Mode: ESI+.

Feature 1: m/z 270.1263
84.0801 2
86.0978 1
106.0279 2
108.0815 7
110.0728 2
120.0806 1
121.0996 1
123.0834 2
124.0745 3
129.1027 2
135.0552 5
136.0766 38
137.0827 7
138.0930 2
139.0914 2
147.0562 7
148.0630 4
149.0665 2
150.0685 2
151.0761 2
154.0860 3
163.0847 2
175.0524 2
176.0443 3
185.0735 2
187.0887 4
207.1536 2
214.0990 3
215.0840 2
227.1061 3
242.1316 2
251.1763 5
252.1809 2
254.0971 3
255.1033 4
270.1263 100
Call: Ranked ion formulas (unconfirmed): C12H20N3O2S+ (84% of fragment height). Low-mass fragments fit 108.0815 C7H10N+. tR 3.5 min.

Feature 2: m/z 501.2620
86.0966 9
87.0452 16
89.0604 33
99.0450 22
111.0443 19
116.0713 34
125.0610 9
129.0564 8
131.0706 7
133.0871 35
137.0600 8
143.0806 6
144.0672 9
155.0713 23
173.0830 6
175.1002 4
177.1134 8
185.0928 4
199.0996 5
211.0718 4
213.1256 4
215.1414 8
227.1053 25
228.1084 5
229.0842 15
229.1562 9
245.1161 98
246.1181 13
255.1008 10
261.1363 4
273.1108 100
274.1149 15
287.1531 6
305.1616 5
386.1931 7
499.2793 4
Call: Low-mass fragments fit 125.0610 C7H9O2+, 116.0713 C5H10NO2+, 89.0604 C4H9O2+, 87.0452 C4H7O2+, 86.0966 C5H12N+. Possible markers: 89.0604 (polyethylene glycol unit). tR 3.6 min.

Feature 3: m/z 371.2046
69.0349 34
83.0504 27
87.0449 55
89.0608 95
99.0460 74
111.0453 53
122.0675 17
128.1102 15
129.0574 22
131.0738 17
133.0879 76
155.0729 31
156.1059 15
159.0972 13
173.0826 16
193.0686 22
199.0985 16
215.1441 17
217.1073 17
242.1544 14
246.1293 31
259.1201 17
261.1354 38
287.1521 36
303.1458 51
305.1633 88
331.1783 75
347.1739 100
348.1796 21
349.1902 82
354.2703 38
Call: Low-mass fragments fit 111.0453 C6H7O2+, 89.0608 C4H9O2+, 87.0449 C4H7O2+, 83.0504 C5H7O+, 69.0349 C4H5O+. Possible markers: 89.0608 (polyethylene glycol unit). tR 4.0 min.

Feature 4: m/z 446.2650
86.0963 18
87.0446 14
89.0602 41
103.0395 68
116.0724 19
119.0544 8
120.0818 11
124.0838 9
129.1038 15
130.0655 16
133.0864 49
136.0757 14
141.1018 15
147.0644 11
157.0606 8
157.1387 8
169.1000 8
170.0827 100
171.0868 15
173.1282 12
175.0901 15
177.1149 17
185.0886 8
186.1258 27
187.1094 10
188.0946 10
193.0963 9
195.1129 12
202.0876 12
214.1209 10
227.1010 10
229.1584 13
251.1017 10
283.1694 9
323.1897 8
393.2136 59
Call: Ranked ion formulas (unconfirmed): C24H36N3O5+ (88% of fragment height). Low-mass fragments fit 89.0602 C4H9O2+, 87.0446 C4H7O2+, 86.0963 C5H12N+. Possible markers: 89.0602 (polyethylene glycol unit), 86.0963 (leucine or isoleucine immonium). tR 3.6 min.

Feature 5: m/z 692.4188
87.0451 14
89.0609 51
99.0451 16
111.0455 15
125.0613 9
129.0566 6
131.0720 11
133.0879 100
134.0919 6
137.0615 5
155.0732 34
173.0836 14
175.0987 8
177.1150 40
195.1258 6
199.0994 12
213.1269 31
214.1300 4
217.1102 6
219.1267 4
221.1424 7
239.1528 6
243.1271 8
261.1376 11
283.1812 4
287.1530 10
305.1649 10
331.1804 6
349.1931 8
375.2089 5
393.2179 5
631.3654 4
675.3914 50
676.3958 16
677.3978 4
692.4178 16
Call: Mass differences fit NH3 to 675.3914. Low-mass fragments fit 111.0455 C6H7O2+, 89.0609 C4H9O2+, 87.0451 C4H7O2+. Possible markers: 89.0609 (polyethylene glycol unit). tR 3.9 min.

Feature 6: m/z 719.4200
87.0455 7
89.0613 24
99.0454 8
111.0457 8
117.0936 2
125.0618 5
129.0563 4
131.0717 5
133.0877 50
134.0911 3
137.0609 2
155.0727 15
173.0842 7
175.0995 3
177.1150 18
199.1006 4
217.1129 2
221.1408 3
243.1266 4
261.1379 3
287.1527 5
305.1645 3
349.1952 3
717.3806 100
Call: Low-mass fragments fit 99.0454 C5H7O2+, 87.0455 C4H7O2+. tR 4.0 min.

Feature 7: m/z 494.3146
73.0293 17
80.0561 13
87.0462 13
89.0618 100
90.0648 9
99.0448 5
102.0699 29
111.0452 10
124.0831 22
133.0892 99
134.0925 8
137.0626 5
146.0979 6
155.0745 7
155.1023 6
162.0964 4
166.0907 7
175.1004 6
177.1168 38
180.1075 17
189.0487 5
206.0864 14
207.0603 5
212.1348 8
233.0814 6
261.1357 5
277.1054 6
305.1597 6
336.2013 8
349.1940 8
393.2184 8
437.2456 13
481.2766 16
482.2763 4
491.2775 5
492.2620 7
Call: Low-mass fragments fit 111.0452 C6H7O2+, 73.0293 C3H5O2+. tR 4.3 min.

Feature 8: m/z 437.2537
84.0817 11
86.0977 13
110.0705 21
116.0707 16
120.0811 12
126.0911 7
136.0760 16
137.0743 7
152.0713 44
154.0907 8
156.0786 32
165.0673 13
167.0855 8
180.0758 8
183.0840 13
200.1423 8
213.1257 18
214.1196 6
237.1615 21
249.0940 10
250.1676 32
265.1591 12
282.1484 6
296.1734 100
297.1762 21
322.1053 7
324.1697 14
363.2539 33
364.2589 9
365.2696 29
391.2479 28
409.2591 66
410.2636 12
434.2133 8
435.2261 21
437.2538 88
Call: Ranked ion formulas (unconfirmed): C25H33N4O3+ (84% of fragment height). Mass differences fit CO to 409.2591, CH2O2 to 391.2479, C2H2O3 to 363.2539. Low-mass fragments fit 116.0707 C5H10NO2+, 86.0977 C5H12N+, 84.0817 C5H10N+. tR 3.5 min.

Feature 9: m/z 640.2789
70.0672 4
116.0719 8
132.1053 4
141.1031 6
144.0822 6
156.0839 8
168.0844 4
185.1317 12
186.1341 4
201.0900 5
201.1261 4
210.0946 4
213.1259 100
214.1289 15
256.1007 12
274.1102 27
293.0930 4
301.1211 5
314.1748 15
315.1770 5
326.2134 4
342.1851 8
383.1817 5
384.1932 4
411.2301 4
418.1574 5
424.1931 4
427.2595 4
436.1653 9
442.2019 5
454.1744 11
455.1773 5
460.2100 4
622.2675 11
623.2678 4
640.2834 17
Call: Tentative composition C27H46NO16+. (p = 0.52). tR 3.7 min.
Annotated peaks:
116.0719 = C5H10NO2+
185.1317 = C14H17+
201.0900 = C13H13O2+
210.0946 = C7H16NO6+
213.1259 = C15H17O+
256.1007 = C8H18NO8+
274.1102 = C8H20NO9+
301.1211 = C21H17O2+
314.1748 = C19H24NO3+
342.1851 = C24H24NO+
418.1574 = C14H28NO13+
436.1653 = C14H30NO14+
454.1744 = C14H32NO15+
622.2675 = C27H44NO15+
640.2834 = precursor

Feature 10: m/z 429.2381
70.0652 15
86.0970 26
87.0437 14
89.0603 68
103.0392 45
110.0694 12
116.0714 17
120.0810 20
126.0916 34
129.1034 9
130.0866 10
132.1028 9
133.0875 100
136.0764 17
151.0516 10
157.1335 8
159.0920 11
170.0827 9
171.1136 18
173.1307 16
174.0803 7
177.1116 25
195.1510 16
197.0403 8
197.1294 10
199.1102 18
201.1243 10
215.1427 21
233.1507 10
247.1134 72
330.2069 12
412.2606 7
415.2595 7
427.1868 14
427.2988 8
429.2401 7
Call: Low-mass fragments fit 129.1034 C6H13N2O+, 116.0714 C5H10NO2+, 89.0603 C4H9O2+, 87.0437 C4H7O2+, 86.0970 C5H12N+, 70.0652 C4H8N+. Possible markers: 89.0603 (polyethylene glycol unit), 86.0970 (leucine or isoleucine immonium). tR 3.6 min.

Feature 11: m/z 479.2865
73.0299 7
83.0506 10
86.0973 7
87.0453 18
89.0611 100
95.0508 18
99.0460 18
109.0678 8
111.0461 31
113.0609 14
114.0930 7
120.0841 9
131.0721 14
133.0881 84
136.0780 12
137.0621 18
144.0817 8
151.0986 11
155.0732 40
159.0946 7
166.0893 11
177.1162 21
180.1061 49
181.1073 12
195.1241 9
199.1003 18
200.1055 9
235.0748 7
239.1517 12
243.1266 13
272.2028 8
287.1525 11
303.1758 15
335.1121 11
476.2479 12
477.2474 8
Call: Low-mass fragments fit 113.0609 C6H9O2+, 89.0611 C4H9O2+, 87.0453 C4H7O2+, 86.0973 C5H12N+, 83.0506 C5H7O+, 73.0299 C3H5O2+. Possible markers: 89.0611 (polyethylene glycol unit). tR 4.1 min.

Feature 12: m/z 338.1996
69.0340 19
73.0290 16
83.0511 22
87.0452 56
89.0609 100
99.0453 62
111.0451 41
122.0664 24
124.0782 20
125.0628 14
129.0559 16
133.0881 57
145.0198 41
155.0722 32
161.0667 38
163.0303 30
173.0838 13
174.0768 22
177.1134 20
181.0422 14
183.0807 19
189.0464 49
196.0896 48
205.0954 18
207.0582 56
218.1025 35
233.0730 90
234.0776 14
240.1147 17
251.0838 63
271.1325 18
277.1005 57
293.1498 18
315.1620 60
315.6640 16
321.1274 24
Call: Low-mass fragments fit 99.0453 C5H7O2+, 89.0609 C4H9O2+, 87.0452 C4H7O2+, 73.0290 C3H5O2+. Possible markers: 89.0609 (polyethylene glycol unit). tR 4.0 min.

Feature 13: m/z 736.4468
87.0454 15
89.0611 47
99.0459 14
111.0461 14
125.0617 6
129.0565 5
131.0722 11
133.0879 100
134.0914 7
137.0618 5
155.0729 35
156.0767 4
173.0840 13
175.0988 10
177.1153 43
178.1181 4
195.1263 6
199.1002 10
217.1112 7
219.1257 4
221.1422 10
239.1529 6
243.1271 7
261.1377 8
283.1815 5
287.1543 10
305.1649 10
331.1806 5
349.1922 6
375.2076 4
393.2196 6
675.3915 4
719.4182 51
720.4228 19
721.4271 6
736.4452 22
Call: Mass differences fit NH3 to 719.4182. Low-mass fragments fit 89.0611 C4H9O2+, 87.0454 C4H7O2+. Possible markers: 89.0611 (polyethylene glycol unit). tR 4.0 min.

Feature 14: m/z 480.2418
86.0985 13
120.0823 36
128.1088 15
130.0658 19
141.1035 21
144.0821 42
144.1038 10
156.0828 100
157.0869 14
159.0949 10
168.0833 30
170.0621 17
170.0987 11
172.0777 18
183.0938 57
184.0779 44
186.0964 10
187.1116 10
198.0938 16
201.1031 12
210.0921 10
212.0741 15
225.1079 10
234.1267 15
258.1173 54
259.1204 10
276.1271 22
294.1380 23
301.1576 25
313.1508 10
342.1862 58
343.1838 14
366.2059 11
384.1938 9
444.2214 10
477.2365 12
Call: Mass differences fit 2 H2O to 444.2214. Low-mass fragments fit 141.1035 C7H13N2O+. tR 3.8 min.

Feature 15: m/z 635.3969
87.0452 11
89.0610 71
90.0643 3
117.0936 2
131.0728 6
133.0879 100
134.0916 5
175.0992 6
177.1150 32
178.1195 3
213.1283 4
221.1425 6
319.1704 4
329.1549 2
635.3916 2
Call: Low-mass fragments fit 89.0610 C4H9O2+, 87.0452 C4H7O2+. Possible markers: 89.0610 (polyethylene glycol unit). tR 4.0 min.

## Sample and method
Species: Homo sapiens
Acquired on: maXis
Study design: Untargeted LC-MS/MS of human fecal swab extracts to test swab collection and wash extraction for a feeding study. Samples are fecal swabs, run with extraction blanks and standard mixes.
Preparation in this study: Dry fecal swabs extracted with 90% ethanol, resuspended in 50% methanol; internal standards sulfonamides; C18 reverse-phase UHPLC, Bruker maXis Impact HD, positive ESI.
Material: feces (swab extract)
Extract: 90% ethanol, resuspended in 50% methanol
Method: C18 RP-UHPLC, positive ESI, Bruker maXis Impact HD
Project: feeding study
MassIVE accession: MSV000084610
